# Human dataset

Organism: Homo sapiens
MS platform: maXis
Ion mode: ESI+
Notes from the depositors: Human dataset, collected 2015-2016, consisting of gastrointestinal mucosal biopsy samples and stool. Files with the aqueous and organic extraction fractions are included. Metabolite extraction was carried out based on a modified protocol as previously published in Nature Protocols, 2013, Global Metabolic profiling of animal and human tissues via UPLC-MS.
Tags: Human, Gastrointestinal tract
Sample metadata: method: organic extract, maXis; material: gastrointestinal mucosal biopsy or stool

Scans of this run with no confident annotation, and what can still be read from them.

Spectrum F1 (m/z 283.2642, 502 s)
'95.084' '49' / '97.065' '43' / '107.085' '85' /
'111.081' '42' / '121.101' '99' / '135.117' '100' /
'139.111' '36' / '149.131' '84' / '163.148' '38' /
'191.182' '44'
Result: Ion formula probably C18H35O2+. This ion alone may not settle the call. Estimated probability 0.83.
Assigned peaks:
  95.084 C7H11+
  97.065 C6H9O+
  107.085 C8H11+
  111.081 C7H11O+
  121.101 C9H13+
  135.117 C10H15+
  139.111 C9H15O+
  149.131 C11H17+

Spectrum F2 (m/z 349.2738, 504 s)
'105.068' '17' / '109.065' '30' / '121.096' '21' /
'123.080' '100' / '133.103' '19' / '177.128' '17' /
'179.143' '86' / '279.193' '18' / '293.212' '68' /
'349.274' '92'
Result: Ion formula probably C22H37O3+. Estimated probability 0.68.
Assigned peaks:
  109.065 C7H9O+
  123.080 C8H11O+
  177.128 C12H17O+
  179.143 C12H19O+
  279.193 C17H27O3+ loss of C5H10
  293.212 C18H29O3+ loss of C4H8
  349.274 precursor

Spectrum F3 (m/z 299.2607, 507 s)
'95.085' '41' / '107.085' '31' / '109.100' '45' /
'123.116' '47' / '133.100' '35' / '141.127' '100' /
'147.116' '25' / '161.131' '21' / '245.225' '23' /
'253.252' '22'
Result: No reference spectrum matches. No formula scored well.

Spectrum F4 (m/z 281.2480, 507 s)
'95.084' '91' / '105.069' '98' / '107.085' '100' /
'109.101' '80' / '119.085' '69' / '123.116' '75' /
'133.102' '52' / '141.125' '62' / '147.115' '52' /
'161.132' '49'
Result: Ion formula probably C18H33O2+. Estimated probability 0.76.
Assigned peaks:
  95.084 C7H11+
  105.069 C8H9+
  107.085 C8H11+
  109.101 C8H13+
  119.085 C9H11+
  123.116 C9H15+
  133.102 C10H13+

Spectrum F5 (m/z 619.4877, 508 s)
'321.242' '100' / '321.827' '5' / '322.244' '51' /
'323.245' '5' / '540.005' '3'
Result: Ion formula probably C36H68NaO6+. Estimated probability 0.82.

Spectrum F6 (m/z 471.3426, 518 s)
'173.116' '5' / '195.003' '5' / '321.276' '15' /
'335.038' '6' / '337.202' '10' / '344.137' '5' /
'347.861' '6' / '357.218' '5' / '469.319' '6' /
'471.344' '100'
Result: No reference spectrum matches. No formula scored well.

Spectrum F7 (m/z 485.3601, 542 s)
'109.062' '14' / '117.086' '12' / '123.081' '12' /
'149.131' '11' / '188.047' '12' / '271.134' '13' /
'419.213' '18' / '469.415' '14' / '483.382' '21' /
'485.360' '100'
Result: Ion formula probably C31H49O4+.

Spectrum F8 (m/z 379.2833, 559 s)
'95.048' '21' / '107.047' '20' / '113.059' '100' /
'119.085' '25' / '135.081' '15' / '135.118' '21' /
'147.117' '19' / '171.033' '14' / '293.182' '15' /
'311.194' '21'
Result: Ion formula probably C23H39O4+. Estimated probability 0.84.
Assigned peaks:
  95.048 C6H7O+
  113.059 C6H9O2+
  119.085 C9H11+
  135.081 C9H11O+
  147.117 C11H15+
